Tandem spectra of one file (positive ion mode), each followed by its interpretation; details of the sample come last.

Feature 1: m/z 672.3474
86.0965 47
87.0440 116 C4H7O2+
89.0598 999 C4H9O2+
108.9955 304 C2H5O3S+
117.0907 37
120.0808 36
120.8754 24
127.0060 62 C2H7O4S+
131.0702 34
133.0860 691 C6H13O3+
153.0217 709 C4H9O4S+
171.0327 143 C4H11O5S+
177.1121 194 C8H17O4+
197.0479 271 C6H13O5S+
215.0593 29
221.1391 39
241.0738 299 C8H17O6S+
259.0849 28
285.0993 122 C16H15NO4+•
294.1233 26
329.1273 36
655.3220 75 C26H55O16S+
ID: Ion C26H58NO16S+, likely [M+NH4]+ of C26H54O16S; structure open. Retention 4.3 min.
Ranked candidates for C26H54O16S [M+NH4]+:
- O=S(=O)(O)CCOCCOCCOCCOCCOCCOCCOCCOCCOCCOCCOCCOCCO (in silico) (16%)
- other (84%)

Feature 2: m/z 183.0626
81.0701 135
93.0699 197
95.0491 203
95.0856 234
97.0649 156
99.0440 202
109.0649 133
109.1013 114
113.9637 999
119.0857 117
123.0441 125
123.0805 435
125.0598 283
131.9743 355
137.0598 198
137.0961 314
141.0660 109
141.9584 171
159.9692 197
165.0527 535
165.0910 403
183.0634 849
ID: Best ion formula, uncertain: C7H12NaO4+. This ion alone may not settle the call. Retention 1.6 min.

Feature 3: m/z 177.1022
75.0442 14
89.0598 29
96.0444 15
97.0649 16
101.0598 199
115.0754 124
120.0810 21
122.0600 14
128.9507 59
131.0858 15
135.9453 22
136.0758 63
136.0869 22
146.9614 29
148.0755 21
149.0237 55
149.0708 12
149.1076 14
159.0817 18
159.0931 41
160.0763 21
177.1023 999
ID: Best ion formula, uncertain: C10H13N2O+. Retention 2.3 min.

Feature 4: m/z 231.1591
75.0444 122 C3H7O2+
79.0545 59 C6H7+
81.0701 35
87.0806 63 C5H11O+
97.0649 714 C6H9O+
107.0856 52 C8H11+
109.0649 38
111.0441 84 C6H7O2+
112.1122 109
113.1155 146
115.0754 999 C6H11O2+
121.1013 44 C9H13+
130.1227 133
131.0856 36
131.1262 192
149.0963 117 C10H13O+
167.1070 40
174.1126 327
175.1161 640
195.1017 49
196.1052 52
214.1162 49
ID: Composition C12H23O4+; not identified further. A better scan would help confirm this. Retention 4.5 min.

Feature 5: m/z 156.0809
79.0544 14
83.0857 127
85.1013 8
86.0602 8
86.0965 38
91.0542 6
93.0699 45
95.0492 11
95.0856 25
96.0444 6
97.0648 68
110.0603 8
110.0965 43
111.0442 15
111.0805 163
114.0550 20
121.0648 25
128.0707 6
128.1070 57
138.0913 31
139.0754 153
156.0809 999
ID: Best ion formula, uncertain: C11H10N+. This ion alone may not settle the call. Retention 3.1 min.

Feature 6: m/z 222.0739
85.0648 13
91.0543 19
95.0491 11
99.0442 28
113.0596 15
121.0650 16
123.0808 16
125.0600 15
131.0706 10
137.0593 47 C8H9O2+
141.0911 17
163.0367 999 C7H8NaO3+
163.0733 15
169.0322 19
176.1060 16
187.0426 113
187.0966 26
204.1015 15
204.1387 13
205.0531 175
222.0749 72 C9H13NNaO4+ (precursor)
ID: Best ion formula, uncertain: C9H13NNaO4+. Retention 2.5 min.

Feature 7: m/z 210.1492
79.0545 49 C6H7+
87.0442 216 C4H7O2+
88.0474 48
91.0543 255 C7H7+
103.0389 60
104.0423 60
105.0700 132 C8H9+
107.0856 330 C8H11+
109.0649 76 C7H9O+
119.0493 54
130.0080 58
135.0807 69 C9H11O+
148.0185 60
151.0757 54 C9H11O2+
165.0548 395
165.0911 220 C10H13O2+
175.0966 75
178.1227 131 C11H16NO+
182.0964 86
192.1009 116
192.1383 58 C12H18NO+
210.1487 999 C12H20NO2+ (precursor)
ID: Ion C12H20NO2+, likely [M+H]+ of C12H19NO2; structure open. A better scan would help confirm this. Retention 0.7 min.

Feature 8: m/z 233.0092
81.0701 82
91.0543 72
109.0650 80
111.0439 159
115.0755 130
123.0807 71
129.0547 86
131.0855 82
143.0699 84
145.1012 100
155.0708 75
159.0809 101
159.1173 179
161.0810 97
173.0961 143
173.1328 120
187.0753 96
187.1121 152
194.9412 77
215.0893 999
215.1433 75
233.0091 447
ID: Composition C6H10NaO6S+; not identified further. This ion alone may not settle the call. Retention 1.1 min.

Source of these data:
Source given for the study: environmental samples
Mass spectrometer: Q Exactive
Study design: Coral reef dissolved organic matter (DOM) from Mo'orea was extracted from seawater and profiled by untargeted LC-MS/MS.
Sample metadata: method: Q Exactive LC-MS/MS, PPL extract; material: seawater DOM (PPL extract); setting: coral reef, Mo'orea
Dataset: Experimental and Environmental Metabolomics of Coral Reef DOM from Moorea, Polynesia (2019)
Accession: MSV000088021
